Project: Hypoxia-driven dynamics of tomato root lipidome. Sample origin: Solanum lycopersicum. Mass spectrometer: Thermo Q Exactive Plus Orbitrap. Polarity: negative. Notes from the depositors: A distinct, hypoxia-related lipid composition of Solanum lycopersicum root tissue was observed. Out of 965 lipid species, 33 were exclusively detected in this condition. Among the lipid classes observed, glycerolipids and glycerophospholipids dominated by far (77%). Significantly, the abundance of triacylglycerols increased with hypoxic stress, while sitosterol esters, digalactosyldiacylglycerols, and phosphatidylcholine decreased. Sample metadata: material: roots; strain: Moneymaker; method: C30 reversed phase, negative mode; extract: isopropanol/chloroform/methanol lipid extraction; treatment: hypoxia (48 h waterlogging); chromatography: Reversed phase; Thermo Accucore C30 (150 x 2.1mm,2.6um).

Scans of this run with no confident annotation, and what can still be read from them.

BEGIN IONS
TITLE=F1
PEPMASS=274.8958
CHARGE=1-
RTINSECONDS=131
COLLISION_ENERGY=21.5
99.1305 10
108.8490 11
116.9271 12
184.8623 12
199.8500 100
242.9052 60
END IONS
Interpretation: Reads as inorganic or metal-containing ion.

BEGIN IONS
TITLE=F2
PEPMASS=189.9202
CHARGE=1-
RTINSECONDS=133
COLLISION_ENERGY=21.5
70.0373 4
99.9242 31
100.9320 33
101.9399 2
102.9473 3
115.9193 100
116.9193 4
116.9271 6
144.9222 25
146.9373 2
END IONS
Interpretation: Reads as inorganic or metal-containing ion.

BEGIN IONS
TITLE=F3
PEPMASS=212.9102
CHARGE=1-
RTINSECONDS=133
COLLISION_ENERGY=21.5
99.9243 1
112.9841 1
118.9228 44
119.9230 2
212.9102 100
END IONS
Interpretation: Reads as inorganic or metal-containing ion.

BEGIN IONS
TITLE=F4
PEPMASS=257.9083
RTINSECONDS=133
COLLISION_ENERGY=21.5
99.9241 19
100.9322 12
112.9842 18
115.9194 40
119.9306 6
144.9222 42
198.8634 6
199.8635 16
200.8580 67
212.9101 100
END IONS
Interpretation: Reads as inorganic or metal-containing ion.

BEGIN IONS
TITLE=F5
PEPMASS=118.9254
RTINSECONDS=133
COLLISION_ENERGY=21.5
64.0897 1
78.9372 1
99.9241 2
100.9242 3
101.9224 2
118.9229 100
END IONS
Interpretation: Reads as inorganic or metal-containing ion.

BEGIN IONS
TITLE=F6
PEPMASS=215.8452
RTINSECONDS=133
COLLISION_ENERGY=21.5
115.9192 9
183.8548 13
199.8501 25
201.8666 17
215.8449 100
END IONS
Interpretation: Reads as inorganic or metal-containing ion.

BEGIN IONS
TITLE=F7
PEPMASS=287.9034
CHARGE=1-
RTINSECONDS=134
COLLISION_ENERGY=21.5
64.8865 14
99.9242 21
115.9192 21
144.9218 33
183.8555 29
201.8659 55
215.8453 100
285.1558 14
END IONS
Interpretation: Reads as inorganic or metal-containing ion.

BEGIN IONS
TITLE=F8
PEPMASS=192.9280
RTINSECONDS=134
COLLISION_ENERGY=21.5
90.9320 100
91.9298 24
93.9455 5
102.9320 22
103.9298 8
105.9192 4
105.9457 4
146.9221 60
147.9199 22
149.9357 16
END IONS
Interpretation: Reads as inorganic or metal-containing ion.

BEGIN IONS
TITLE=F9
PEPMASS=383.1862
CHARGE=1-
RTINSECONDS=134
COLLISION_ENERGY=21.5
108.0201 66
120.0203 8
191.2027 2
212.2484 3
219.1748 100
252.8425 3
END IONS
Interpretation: Tentative composition C23H27O5-.
Assigned peaks: 219.1748 = C15H23O-

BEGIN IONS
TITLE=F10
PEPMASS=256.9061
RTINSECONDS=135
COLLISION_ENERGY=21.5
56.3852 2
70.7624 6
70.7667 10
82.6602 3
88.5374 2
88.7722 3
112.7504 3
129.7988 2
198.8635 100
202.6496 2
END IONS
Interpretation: Reads as inorganic or metal-containing ion. A better scan would help confirm this.

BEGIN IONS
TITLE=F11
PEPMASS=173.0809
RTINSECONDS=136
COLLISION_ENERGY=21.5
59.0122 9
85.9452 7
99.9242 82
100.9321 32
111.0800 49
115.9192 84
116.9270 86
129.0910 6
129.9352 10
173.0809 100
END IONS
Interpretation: Reads as inorganic or metal-containing ion.

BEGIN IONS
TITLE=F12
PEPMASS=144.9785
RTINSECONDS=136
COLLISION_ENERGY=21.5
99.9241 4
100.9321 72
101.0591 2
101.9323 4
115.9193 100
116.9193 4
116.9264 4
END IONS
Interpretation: Reads as inorganic or metal-containing ion. The spectrum may be mixed.

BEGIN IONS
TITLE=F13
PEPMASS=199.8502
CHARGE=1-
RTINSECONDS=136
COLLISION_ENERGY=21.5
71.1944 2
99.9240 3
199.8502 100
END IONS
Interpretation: Reads as inorganic or metal-containing ion. A better scan would help confirm this.

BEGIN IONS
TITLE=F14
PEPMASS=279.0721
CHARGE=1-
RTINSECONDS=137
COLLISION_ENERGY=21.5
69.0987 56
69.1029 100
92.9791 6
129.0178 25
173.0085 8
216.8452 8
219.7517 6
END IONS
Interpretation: The ion is C10H15O9-. A better scan would help confirm this. Much of the strong signal is not assigned to this ion.

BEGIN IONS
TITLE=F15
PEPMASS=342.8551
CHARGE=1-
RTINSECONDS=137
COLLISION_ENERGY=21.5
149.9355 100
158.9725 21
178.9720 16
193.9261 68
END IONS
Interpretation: Reads as inorganic or metal-containing ion. A better scan would help confirm this.
